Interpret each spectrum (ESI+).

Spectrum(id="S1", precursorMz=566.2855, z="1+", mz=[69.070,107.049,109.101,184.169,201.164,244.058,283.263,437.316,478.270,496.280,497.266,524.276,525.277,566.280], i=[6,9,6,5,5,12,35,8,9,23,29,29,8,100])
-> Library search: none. No formula scored well. Precursor loses C2H2O to 524.276. Fragments with one fitting formula: 109.101 C8H13+, 107.049 C7H7O+, 69.070 C5H9+. Retention 8.8 min.

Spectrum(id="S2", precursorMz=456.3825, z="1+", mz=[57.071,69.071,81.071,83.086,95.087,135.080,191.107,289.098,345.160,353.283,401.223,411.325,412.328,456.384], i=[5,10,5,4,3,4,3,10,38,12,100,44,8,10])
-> Ion formula probably C30H50NO2+. The call may need more than this one scan. Some main peaks are unassigned, so the spectrum may be mixed. Retention 8.8 min.

Spectrum(id="S3", precursorMz=546.3203, z="1+", mz=[95.049,95.085,107.049,107.085,109.101,121.101,133.101,135.117,147.117,149.074,149.132,161.132,173.132,395.257], i=[19,19,25,27,36,32,23,52,21,19,50,43,21,100], annotation=["C6H7O+","C7H11+","C7H7O+","C8H11+","C8H13+","","C10H13+","C10H15+","C11H15+","","C11H17+","C12H17+","C13H17+","C26H35O3+"])
-> Ion formula probably C34H44NO5+. This ion alone may not settle the call. (p = 0.89). Retention 8.8 min.

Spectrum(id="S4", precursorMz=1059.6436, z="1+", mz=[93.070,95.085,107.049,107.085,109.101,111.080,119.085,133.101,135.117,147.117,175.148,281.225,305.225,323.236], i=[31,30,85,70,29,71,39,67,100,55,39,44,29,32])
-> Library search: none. No formula scored well. Fragments with one fitting formula: 147.117 C11H15+, 135.117 C10H15+, 133.101 C10H13+, 119.085 C9H11+, 111.080 C7H11O+, 109.101 C8H13+, 107.085 C8H11+, 107.049 C7H7O+, 95.085 C7H11+, 93.070 C7H9+. Retention 8.8 min.

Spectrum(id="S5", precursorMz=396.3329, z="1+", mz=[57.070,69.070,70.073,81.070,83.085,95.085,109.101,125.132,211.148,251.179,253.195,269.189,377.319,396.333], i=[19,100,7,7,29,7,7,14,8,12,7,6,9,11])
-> Ion formula probably C28H43O+. The selected precursor is its M+1 isotope peak. (p = 0.87). Retention 8.8 min.

Spectrum(id="S6", precursorMz=531.3668, z="1+", mz=[95.085,107.049,111.080,119.085,133.065,141.054,181.086,205.122,208.109,209.117,233.117,251.127,252.131,531.367], i=[4,8,7,18,4,17,6,5,7,12,17,100,7,11], annotation=["C7H11+","C7H7O+","C7H11O+","C9H11+","C9H9O+","C7H9O3+","C10H13O3+","C13H17O2+","","C12H17O3+","C14H17O3+","C14H19O4+","","C32H51O6+ precursor"])
-> Ion formula probably C32H51O6+. (p = 0.63). Retention 8.8 min.

Spectrum(id="S7", precursorMz=235.1325, z="1+", mz=[157.101,159.117,161.096,175.075,175.111,179.106,185.096,189.091,189.127,191.070,193.122,203.107,217.085,235.133], i=[14,16,13,15,18,11,10,15,12,26,9,9,46,100], annotation=["C12H13+ (loss of C2H6O3)","C12H15+ (loss of C2H4O3)","C11H13O+ (loss of C3H6O2)","C11H11O2+ (loss of C3H8O)","C12H15O+ (loss of C2H4O2)","C11H15O2+ (loss of C3H4O)","C13H13O+ (loss of CH6O2)","C12H13O2+ (loss of C2H6O)","C13H17O+ (loss of CH2O2)","C11H11O3+ (loss of C3H8)","C12H17O2+ (loss of C2H2O)","C13H15O2+ (loss of CH4O)","","C14H19O3+ precursor"])
-> The ion is C14H19O3+. Class: Pyrans. (p = 0.99). Retention 8.9 min.
Ranked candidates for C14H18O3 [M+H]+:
11% Phomenin B, CC=C(C)C=C(C)c1cc(OC)c(C)c(=O)o1
7% CC=C(C)C=C(C)c1oc(=O)cc(OC)c1C
82% not listed

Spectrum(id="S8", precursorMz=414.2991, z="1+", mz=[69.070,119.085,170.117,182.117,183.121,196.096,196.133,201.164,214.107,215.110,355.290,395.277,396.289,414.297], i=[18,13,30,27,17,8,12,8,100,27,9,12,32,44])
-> Ion C26H40NO3+, likely [M+H]+ of C26H39NO3; structure open. Retention 8.9 min.

Spectrum(id="S9", precursorMz=615.4572, z="1+", mz=[337.234,338.238,615.457], i=[58,6,100], annotation=["C18H34NaO4+","","C36H64NaO6+ precursor"])
-> Ion C36H64NaO6+, likely [M+Na]+ of C36H64O6; structure open. A better scan would help confirm this. (p = 0.74). Retention 8.9 min.

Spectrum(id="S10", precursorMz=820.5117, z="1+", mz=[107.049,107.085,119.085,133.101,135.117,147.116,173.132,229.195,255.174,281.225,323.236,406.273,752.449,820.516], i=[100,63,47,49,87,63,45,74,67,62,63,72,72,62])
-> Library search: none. No formula scored well. Precursor loses C5H8 to 752.449. Fragments with one fitting formula: 173.132 C13H17+, 147.116 C11H15+, 135.117 C10H15+, 133.101 C10H13+, 119.085 C9H11+, 107.085 C8H11+, 107.049 C7H7O+. Retention 8.9 min.

Spectrum(id="S11", precursorMz=391.2809, z="1+", mz=[57.070,69.070,81.070,83.085,95.085,109.101,173.096,199.111,211.148,215.143,253.158,267.174,268.182,269.187], i=[12,70,8,17,7,11,52,6,5,5,8,10,100,20], annotation=["C4H9+","C5H9+","C6H9+","C6H11+","C7H11+","C8H13+","C12H13O+","","C16H19+","C15H19O+","","","",""])
-> Ion formula probably C22H40NaO4+. This ion alone may not settle the call. (p = 0.67). Retention 8.9 min.

Spectrum(id="S12", precursorMz=665.4941, z="1+", mz=[95.085,107.049,119.085,133.101,135.117,147.117,263.102,323.237,353.229,409.255,451.115,595.245,623.276,665.496], i=[6,6,4,7,4,4,7,4,22,17,13,13,4,100], annotation=["C7H11+","C7H7O+","C9H11+","C10H13+","C10H15+","C11H15+","","C23H31O+","C18H34NaO5+","C21H38NaO6+","","","","C37H70NaO8+ precursor"])
-> Ion formula probably C37H70NaO8+. Retention 8.9 min.

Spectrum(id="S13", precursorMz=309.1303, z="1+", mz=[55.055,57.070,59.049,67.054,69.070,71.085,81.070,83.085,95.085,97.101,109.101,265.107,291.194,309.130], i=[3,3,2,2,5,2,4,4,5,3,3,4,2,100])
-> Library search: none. No formula scored well. Fragments with one fitting formula: 109.101 C8H13+, 97.101 C7H13+, 95.085 C7H11+, 83.085 C6H11+, 81.070 C6H9+, 71.085 C5H11+, 69.070 C5H9+, 67.054 C5H7+, 59.049 C3H7O+, 57.070 C4H9+, 55.055 C4H7+. Retention 8.9 min.

Spectrum(id="S14", precursorMz=407.2939, z="1+", mz=[57.070,69.070,81.070,83.085,107.085,154.050,189.091,210.112,243.138,257.153,281.153,282.161,283.169,407.293], i=[9,51,9,16,8,70,31,55,9,9,20,17,27,100], annotation=["C4H9+","C5H9+","C6H9+","C6H11+","C8H11+","","C12H13O2+","","C16H19O2+","C17H21O2+","C19H21O2+","C19H22O2+•","C19H23O2+","C28H39O2+ precursor"])
-> Ion C28H39O2+, likely [M+H]+ of C28H38O2; structure open. (p = 0.79). Retention 9.0 min.

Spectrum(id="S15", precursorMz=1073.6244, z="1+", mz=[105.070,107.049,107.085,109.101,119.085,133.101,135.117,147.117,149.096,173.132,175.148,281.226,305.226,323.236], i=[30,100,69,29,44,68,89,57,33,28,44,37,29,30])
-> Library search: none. No formula scored well. Fragments with one fitting formula: 173.132 C13H17+, 149.096 C10H13O+, 147.117 C11H15+, 135.117 C10H15+, 133.101 C10H13+, 119.085 C9H11+, 109.101 C8H13+, 107.085 C8H11+, 107.049 C7H7O+, 105.070 C8H9+. Retention 9.0 min.

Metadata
Organism: Alternaria
Mass spectrometer: Q Exactive
Study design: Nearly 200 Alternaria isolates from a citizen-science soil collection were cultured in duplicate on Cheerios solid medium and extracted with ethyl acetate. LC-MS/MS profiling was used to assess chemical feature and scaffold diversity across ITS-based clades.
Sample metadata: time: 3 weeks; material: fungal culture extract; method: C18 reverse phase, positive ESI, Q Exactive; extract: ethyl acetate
Data set: Chemical and Genetic Fungal Diversity
Repository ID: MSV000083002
